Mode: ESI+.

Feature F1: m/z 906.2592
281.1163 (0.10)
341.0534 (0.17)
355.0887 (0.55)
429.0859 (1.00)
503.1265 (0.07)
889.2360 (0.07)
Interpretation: Reads as siloxane background ion. Retention time: 1450 s.

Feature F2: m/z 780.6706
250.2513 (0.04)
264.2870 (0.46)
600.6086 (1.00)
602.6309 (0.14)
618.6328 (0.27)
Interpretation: Probably HexCer 41:1;O2, C47H91NO8, as [M+H-H2O]+. Retention time: 1443 s.

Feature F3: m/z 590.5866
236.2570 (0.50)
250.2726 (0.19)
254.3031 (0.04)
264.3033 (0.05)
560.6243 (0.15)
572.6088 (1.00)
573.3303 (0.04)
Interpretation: Ion formula C39H76NO2+; adduct and structure open. A better scan would help confirm this. Much of the strong signal is not assigned to this ion. Retention time: 1449 s.

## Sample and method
Organism or sample type: Homo sapiens
MS platform: LTQ Velos ETD
Sample metadata: method: LC-MS/MS lipidomics positive mode; clinical group: undiagnosed disease network participant (proband or relative); material: blood plasma
Study: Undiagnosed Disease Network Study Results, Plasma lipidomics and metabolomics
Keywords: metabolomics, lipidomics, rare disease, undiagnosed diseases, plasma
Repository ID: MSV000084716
